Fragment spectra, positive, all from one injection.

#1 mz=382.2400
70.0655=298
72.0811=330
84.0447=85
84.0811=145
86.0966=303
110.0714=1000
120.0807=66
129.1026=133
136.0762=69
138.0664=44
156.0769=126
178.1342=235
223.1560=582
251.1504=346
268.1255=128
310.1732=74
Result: By mass alone: 156.0769 C6H10N3O2+, 136.0762 C8H10NO+, 120.0807 C8H10N+, 110.0714 C5H8N3+, 86.0966 C5H12N+, 84.0811 C5H10N+, 84.0447 C4H6NO+, 72.0811 C4H10N+, 70.0655 C4H8N+. No formula scored well. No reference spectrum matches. RT = 99 s

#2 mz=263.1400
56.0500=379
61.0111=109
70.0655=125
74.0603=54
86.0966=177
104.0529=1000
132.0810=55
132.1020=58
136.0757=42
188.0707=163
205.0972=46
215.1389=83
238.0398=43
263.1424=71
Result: The ion is C14H19N2O3+. A better scan would help confirm this. Some main peaks are unassigned, so the spectrum may be mixed. RT = 94 s

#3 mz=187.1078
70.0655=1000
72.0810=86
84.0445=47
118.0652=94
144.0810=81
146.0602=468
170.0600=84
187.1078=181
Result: [M+H]+ of C8H14N2O3; a weak lead is H-pro-ala-oh, CC(NC(=O)C1CCCN1)C(=O)O or something close to it. Likely class: Carboxylic acids and derivatives. (p = 0.62). RT = 85 s.
Assigned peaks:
  187.1078 precursor
  84.0445 C4H6NO+
  72.0810 C4H10N+
  70.0655 C4H8N+
Chance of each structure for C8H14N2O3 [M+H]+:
  H-pro-ala-oh, CC(NC(=O)C1CCCN1)C(=O)O: 0.62
  not listed: 0.38

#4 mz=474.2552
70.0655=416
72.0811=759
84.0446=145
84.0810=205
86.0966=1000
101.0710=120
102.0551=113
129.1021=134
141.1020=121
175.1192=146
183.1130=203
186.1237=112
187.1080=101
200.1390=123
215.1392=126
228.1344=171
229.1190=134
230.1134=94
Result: Ion C20H36N5O8+, likely [M+H]+ of C20H35N5O8; structure open. (p = 0.74). RT = 100 s.
Assigned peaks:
  230.1134 C9H16N3O4+
  229.1190 C10H17N2O4+
  228.1344 C10H18N3O3+
  215.1392 C10H19N2O3+
  200.1390 C9H18N3O2+
  187.1080 C8H15N2O3+
  186.1237 C8H16N3O2+
  183.1130 C9H15N2O2+
  175.1192 C6H15N4O2+
  141.1020 C7H13N2O+
  102.0551 C4H8NO2+
  101.0710 C4H9N2O+
  86.0966 C5H12N+
  84.0810 C5H10N+
  84.0446 C4H6NO+
  72.0811 C4H10N+
  70.0655 C4H8N+

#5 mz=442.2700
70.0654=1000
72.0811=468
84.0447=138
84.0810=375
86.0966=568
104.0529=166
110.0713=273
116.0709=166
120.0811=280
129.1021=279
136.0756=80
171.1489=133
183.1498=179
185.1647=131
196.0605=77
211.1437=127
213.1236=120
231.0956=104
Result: Ranked ion formulas (unconfirmed): C25H36N3O4+ (92% of fragment height). Top candidate: [M+H]+ of C25H35N3O4. Under C25H36N3O4+: fragments: 213.1236 C10H17N2O3+, 211.1437 C11H19N2O2+, 196.0605 C9H10NO4+, 185.1647 C10H21N2O+, 183.1498 C10H19N2O+, 171.1489 C9H19N2O+, 136.0756 C8H10NO+, 120.0811 C8H10N+, 116.0709 C5H10NO2+, 110.0713 C5H8N3+, 86.0966 C5H12N+, 84.0810 C5H10N+, 84.0447 C4H6NO+, 72.0811 C4H10N+, 70.0654 C4H8N+. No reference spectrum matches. RT = 96 s

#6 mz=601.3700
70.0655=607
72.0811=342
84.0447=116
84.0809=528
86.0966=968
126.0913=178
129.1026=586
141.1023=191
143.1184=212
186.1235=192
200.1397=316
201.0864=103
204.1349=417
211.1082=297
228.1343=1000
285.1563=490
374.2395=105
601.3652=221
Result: Ion C26H49N8O8+, likely [M+H]+ of C26H48N8O8; structure open. (p = 0.83). RT = 112 s.
Assigned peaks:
  601.3652 precursor
  374.2395 C16H32N5O5+
  228.1343 C10H18N3O3+
  211.1082 C10H15N2O3+
  204.1349 C8H18N3O3+
  201.0864 C8H13N2O4+
  200.1397 C9H18N3O2+
  186.1235 C8H16N3O2+
  143.1184 C7H15N2O+
  141.1023 C7H13N2O+
  126.0913 C7H12NO+
  86.0966 C5H12N+
  84.0809 C5H10N+
  84.0447 C4H6NO+
  72.0811 C4H10N+
  70.0655 C4H8N+

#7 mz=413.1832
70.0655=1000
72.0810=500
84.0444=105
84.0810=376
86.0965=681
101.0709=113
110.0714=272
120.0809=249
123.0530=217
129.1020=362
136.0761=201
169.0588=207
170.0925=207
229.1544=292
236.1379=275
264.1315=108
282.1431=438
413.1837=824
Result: [M+Na]+ of C16H30N4O5S; a weak lead is Gln-Leu-Met, CSCCC(NC(=O)C(CC(C)C)NC(=O)C(N)CCC(N)=O)C(=O)O or something close to it. Likely class: Polypeptides. Another ion of the same compound would help confirm this. (p = 0.51). RT = 102 s.
Assigned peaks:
  413.1837 precursor
  282.1431 C11H21N3NaO4+
  264.1315 C11H19N3NaO3+
  236.1379 C10H19N3NaO2+
  229.1544 C11H21N2O3+
  170.0925 C7H12N3O2+
  169.0588 C5H10N2NaO3+
  136.0761 C8H10NO+
  123.0530 C4H8N2NaO+
  120.0809 C8H10N+
  110.0714 C5H8N3+
  101.0709 C4H9N2O+
  86.0965 C5H12N+
  84.0810 C5H10N+
  84.0444 C4H6NO+
  72.0810 C4H10N+
  70.0655 C4H8N+

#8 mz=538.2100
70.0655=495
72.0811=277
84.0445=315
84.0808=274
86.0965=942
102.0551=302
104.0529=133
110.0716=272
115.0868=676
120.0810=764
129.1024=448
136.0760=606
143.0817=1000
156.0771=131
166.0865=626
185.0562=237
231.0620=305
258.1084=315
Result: By mass alone: 156.0771 C6H10N3O2+, 143.0817 C6H11N2O2+, 136.0760 C8H10NO+, 120.0810 C8H10N+, 115.0868 C5H11N2O+, 110.0716 C5H8N3+, 102.0551 C4H8NO2+, 86.0965 C5H12N+, 84.0808 C5H10N+, 84.0445 C4H6NO+, 72.0811 C4H10N+, 70.0655 C4H8N+. No formula scored well. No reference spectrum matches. RT = 112 s

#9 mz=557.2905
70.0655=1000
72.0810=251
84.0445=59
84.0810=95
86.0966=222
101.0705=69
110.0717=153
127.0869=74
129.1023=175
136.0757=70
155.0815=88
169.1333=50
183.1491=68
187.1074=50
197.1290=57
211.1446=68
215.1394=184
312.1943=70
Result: By mass alone: 155.0815 C7H11N2O2+, 136.0757 C8H10NO+, 127.0869 C6H11N2O+, 101.0705 C4H9N2O+, 86.0966 C5H12N+, 84.0810 C5H10N+, 84.0445 C4H6NO+, 72.0810 C4H10N+, 70.0655 C4H8N+. No formula scored well. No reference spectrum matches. RT = 110 s

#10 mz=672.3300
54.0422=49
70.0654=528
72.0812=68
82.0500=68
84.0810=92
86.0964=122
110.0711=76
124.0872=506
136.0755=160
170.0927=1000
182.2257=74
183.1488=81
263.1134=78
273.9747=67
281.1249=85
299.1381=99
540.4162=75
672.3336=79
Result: By mass alone: 170.0927 C7H12N3O2+, 136.0755 C8H10NO+, 124.0872 C6H10N3+, 110.0711 C5H8N3+, 86.0964 C5H12N+, 84.0810 C5H10N+, 72.0812 C4H10N+, 70.0654 C4H8N+. No formula scored well. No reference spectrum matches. RT = 92 s

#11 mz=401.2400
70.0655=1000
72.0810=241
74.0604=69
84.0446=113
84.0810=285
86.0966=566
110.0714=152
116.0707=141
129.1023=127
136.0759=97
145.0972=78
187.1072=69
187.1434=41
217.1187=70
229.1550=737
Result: Ion C18H33N4O6+, likely [M+H]+ of C18H32N4O6; structure open. (p = 0.74). RT = 102 s.
Assigned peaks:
  229.1550 C11H21N2O3+
  217.1187 C9H17N2O4+
  187.1434 C9H19N2O2+
  187.1072 C8H15N2O3+
  145.0972 C6H13N2O2+
  136.0759 C8H10NO+
  116.0707 C5H10NO2+
  110.0714 C5H8N3+
  86.0966 C5H12N+
  84.0810 C5H10N+
  84.0446 C4H6NO+
  74.0604 C3H8NO+
  72.0810 C4H10N+
  70.0655 C4H8N+

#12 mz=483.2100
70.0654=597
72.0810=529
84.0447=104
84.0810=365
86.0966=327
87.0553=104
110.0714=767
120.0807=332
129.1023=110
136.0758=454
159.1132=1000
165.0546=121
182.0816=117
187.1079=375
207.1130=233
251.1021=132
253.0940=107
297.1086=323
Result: Ion C21H31N4O9+, likely [M+H]+ of C21H30N4O9; structure open. (p = 0.80). RT = 82 s.
Assigned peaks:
  297.1086 C13H17N2O6+
  253.0940 C10H13N4O4+
  251.1021 C12H15N2O4+
  207.1130 C11H15N2O2+
  187.1079 C8H15N2O3+
  182.0816 C9H12NO3+
  165.0546 C9H9O3+
  159.1132 C7H15N2O2+
  136.0758 C8H10NO+
  120.0807 C8H10N+
  110.0714 C5H8N3+
  87.0553 C3H7N2O+
  86.0966 C5H12N+
  84.0810 C5H10N+
  84.0447 C4H6NO+
  72.0810 C4H10N+
  70.0654 C4H8N+

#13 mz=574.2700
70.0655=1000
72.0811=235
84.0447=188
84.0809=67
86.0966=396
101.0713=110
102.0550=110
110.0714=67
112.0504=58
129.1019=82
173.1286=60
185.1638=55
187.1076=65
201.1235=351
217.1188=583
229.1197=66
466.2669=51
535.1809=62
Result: Ion C24H40N5O11+, likely [M+H]+ of C24H39N5O11; structure open. Likely class: Polypeptides. (p = 0.82). RT = 88 s.
Assigned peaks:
  217.1188 C9H17N2O4+
  201.1235 C9H17N2O3+
  187.1076 C8H15N2O3+
  173.1286 C8H17N2O2+
  112.0504 C4H6N3O+
  110.0714 C5H8N3+
  102.0550 C4H8NO2+
  101.0713 C4H9N2O+
  86.0966 C5H12N+
  84.0809 C5H10N+
  84.0447 C4H6NO+
  72.0811 C4H10N+
  70.0655 C4H8N+

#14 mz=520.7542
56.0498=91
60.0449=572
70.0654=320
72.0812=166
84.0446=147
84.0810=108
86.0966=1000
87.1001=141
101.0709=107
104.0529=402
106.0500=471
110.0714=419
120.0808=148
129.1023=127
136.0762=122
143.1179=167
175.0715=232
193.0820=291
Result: By mass alone: 143.1179 C7H15N2O+, 136.0762 C8H10NO+, 120.0808 C8H10N+, 110.0714 C5H8N3+, 106.0500 C3H8NO3+, 101.0709 C4H9N2O+, 86.0966 C5H12N+, 84.0810 C5H10N+, 84.0446 C4H6NO+, 72.0812 C4H10N+, 70.0654 C4H8N+, 60.0449 C2H6NO+, 56.0498 C3H6N+. No formula scored well. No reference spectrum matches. RT = 108 s

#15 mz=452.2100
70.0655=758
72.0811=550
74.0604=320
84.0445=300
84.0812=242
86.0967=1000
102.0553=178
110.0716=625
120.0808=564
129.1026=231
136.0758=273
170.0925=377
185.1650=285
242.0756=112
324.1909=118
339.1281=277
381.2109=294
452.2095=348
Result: Ion C18H31N5NaO7+, likely [M+Na]+ of C18H31N5O7; structure open. Another ion of the same compound would help confirm this. (p = 0.73). RT = 85 s.
Assigned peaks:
  452.2095 precursor
  381.2109 C16H30N4NaO5+ (loss of C2HNO2)
  339.1281 C12H20N4NaO6+
  242.0756 C7H13N3NaO5+
  185.1650 C10H21N2O+
  170.0925 C7H12N3O2+
  136.0758 C8H10NO+
  120.0808 C8H10N+
  110.0716 C5H8N3+
  102.0553 C4H8NO2+
  86.0967 C5H12N+
  84.0812 C5H10N+
  84.0445 C4H6NO+
  74.0604 C3H8NO+
  72.0811 C4H10N+
  70.0655 C4H8N+

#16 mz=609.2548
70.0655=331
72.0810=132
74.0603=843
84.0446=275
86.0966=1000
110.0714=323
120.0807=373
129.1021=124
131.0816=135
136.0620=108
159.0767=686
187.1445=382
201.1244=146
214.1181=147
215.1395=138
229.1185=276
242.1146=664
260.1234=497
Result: Best ion formula, uncertain: C23H41N6O11S+. (p = 0.65). RT = 110 s.
Assigned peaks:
  242.1146 C10H16N3O4+
  229.1185 C10H17N2O4+
  215.1395 C10H19N2O3+
  214.1181 C9H16N3O3+
  201.1244 C9H17N2O3+
  187.1445 C9H19N2O2+
  159.0767 C6H11N2O3+
  136.0620 C5H6N5+
  131.0816 C5H11N2O2+
  120.0807 C8H10N+
  110.0714 C5H8N3+
  86.0966 C5H12N+
  84.0446 C4H6NO+
  74.0603 C3H8NO+
  72.0810 C4H10N+
  70.0655 C4H8N+

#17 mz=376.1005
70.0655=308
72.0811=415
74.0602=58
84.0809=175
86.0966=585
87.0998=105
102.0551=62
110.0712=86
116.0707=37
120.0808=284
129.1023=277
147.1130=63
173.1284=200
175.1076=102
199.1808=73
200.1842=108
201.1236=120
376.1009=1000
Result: By mass alone: 173.1284 C8H17N2O2+, 147.1130 C6H15N2O2+, 120.0808 C8H10N+, 116.0707 C5H10NO2+, 110.0712 C5H8N3+, 102.0551 C4H8NO2+, 86.0966 C5H12N+, 84.0809 C5H10N+, 74.0602 C3H8NO+, 72.0811 C4H10N+, 70.0655 C4H8N+. No formula scored well. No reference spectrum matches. RT = 100 s

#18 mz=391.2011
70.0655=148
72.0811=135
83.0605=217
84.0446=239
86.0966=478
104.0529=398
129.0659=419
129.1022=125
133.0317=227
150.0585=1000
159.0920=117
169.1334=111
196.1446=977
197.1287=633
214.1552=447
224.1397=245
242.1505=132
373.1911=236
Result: [M+H]+ of C16H30N4O5S; a weak lead is Gln-Leu-Met, CSCCC(NC(=O)C(CC(C)C)NC(=O)C(N)CCC(N)=O)C(=O)O or something close to it. (p = 0.52). RT = 98 s.
Assigned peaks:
  373.1911 C16H29N4O4S+ (loss of H2O)
  242.1505 C11H20N3O3+
  224.1397 C11H18N3O2+
  214.1552 C10H20N3O2+
  197.1287 C10H17N2O2+
  196.1446 C10H18N3O+
  169.1334 C9H17N2O+
  159.0920 C10H11N2+
  150.0585 C5H12NO2S+
  133.0317 C5H9O2S+
  129.0659 C5H9N2O2+
  104.0529 C4H10NS+
  86.0966 C5H12N+
  84.0446 C4H6NO+
  83.0605 C4H7N2+
  72.0811 C4H10N+
  70.0655 C4H8N+
Chance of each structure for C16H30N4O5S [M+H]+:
  Gln-Leu-Met, CSCCC(NC(=O)C(CC(C)C)NC(=O)C(N)CCC(N)=O)C(=O)O: 0.18
  Gln-Ile-Met, CCC(C)C(NC(=O)C(N)CCC(N)=O)C(=O)NC(CCSC)C(=O)O: 0.14
  not listed: 0.68

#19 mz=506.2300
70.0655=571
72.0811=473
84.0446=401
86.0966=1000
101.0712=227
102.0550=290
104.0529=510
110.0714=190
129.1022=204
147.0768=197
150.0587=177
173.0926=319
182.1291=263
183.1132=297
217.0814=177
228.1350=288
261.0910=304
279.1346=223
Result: By mass alone: 173.0926 C7H13N2O3+, 147.0768 C5H11N2O3+, 110.0714 C5H8N3+, 102.0550 C4H8NO2+, 101.0712 C4H9N2O+, 86.0966 C5H12N+, 84.0446 C4H6NO+, 72.0811 C4H10N+, 70.0655 C4H8N+. No formula scored well. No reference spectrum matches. RT = 91 s

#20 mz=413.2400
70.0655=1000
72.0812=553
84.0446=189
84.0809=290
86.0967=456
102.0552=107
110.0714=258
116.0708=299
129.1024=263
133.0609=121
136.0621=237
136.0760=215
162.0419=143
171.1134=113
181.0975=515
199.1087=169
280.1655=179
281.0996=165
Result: Ion C19H33N4O6+, likely [M+H]+ of C19H32N4O6; structure open. (p = 0.70). RT = 114 s.
Assigned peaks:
  280.1655 C14H22N3O3+
  199.1087 C9H15N2O3+
  181.0975 C9H13N2O2+
  171.1134 C8H15N2O2+
  162.0419 C8H6N2O2+•
  136.0760 C8H10NO+
  133.0609 C4H9N2O3+
  116.0708 C5H10NO2+
  110.0714 C5H8N3+
  102.0552 C4H8NO2+
  86.0967 C5H12N+
  84.0809 C5H10N+
  84.0446 C4H6NO+
  72.0812 C4H10N+
  70.0655 C4H8N+
Chance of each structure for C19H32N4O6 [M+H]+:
  CC(C)C(NC(=O)C(NC(=O)C1CCCN1)C(C)O)C(=O)N1CCCC1C(=O)O (in silico): 0.13
  not listed: 0.87

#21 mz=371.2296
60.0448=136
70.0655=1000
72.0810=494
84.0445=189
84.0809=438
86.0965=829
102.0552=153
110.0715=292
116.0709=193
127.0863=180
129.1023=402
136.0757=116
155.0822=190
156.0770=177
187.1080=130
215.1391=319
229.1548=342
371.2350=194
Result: Ion C17H31N4O5+, likely [M+H]+ of C17H30N4O5; structure open. A better scan would help confirm this. (p = 0.77). RT = 92 s.
Assigned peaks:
  229.1548 C11H21N2O3+
  215.1391 C10H19N2O3+
  187.1080 C8H15N2O3+
  156.0770 C6H10N3O2+
  155.0822 C7H11N2O2+
  136.0757 C8H10NO+
  127.0863 C6H11N2O+
  116.0709 C5H10NO2+
  110.0715 C5H8N3+
  102.0552 C4H8NO2+
  86.0965 C5H12N+
  84.0809 C5H10N+
  84.0445 C4H6NO+
  72.0810 C4H10N+
  70.0655 C4H8N+
  60.0448 C2H6NO+

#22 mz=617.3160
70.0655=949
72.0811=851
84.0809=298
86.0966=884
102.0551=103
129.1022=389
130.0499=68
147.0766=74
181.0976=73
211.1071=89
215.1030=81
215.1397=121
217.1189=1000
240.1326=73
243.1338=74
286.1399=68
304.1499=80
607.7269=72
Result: Best ion formula, uncertain: C26H45N6O11+. (p = 0.59). RT = 92 s.
Assigned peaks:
  304.1499 C12H22N3O6+
  286.1399 C12H20N3O5+
  243.1338 C11H19N2O4+
  215.1397 C10H19N2O3+
  215.1030 C9H15N2O4+
  211.1071 C10H15N2O3+
  181.0976 C9H13N2O2+
  147.0766 C5H11N2O3+
  130.0499 C5H8NO3+
  102.0551 C4H8NO2+
  86.0966 C5H12N+
  84.0809 C5H10N+
  72.0811 C4H10N+
  70.0655 C4H8N+

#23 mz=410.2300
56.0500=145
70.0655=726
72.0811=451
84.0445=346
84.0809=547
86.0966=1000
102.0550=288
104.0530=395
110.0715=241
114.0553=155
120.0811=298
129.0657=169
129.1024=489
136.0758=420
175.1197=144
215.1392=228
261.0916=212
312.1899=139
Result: By mass alone: 136.0758 C8H10NO+, 129.0657 C5H9N2O2+, 120.0811 C8H10N+, 114.0553 C5H8NO2+, 110.0715 C5H8N3+, 102.0550 C4H8NO2+, 86.0966 C5H12N+, 84.0809 C5H10N+, 84.0445 C4H6NO+, 72.0811 C4H10N+, 70.0655 C4H8N+, 56.0500 C3H6N+. No formula scored well. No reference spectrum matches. RT = 107 s

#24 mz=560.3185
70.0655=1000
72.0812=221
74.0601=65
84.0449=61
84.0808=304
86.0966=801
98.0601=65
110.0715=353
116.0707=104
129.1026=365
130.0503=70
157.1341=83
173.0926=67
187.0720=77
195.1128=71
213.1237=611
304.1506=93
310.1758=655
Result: Ion C27H42N7O6+, likely [M+H]+ of C27H41N7O6; structure open. (p = 0.79). RT = 91 s.
Assigned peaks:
  310.1758 C15H24N3O4+
  213.1237 C10H17N2O3+
  195.1128 C10H15N2O2+
  173.0926 C7H13N2O3+
  157.1341 C8H17N2O+
  130.0503 C5H8NO3+
  116.0707 C5H10NO2+
  110.0715 C5H8N3+
  98.0601 C5H8NO+
  86.0966 C5H12N+
  84.0808 C5H10N+
  84.0449 C4H6NO+
  74.0601 C3H8NO+
  72.0812 C4H10N+
  70.0655 C4H8N+

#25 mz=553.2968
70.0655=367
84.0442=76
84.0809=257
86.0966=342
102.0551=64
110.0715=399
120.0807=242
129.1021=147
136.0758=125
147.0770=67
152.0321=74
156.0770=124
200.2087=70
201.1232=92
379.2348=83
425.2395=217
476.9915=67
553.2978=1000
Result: Ion C23H42N6NaO8+, likely [M+Na]+ of C23H42N6O8; structure open. A better scan would help confirm this. (p = 0.87). RT = 91 s.
Assigned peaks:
  553.2978 precursor
  425.2395 C20H33N4O6+
  201.1232 C9H17N2O3+
  156.0770 C6H10N3O2+
  152.0321 C5H7NNaO3+
  147.0770 C5H11N2O3+
  136.0758 C8H10NO+
  120.0807 C8H10N+
  110.0715 C5H8N3+
  102.0551 C4H8NO2+
  86.0966 C5H12N+
  84.0809 C5H10N+
  84.0442 C4H6NO+
  70.0655 C4H8N+

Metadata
Source: Mus musculus
Acquired on: Q Exactive
Study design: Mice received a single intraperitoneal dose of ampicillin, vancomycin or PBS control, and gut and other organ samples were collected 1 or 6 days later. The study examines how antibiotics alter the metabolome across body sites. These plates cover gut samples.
Material: jejunum
Extract: methanol-water (1:1)
Method: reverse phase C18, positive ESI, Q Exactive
Project: ABX 3D Mouse Plates 1-16
Keywords: 3DMouse
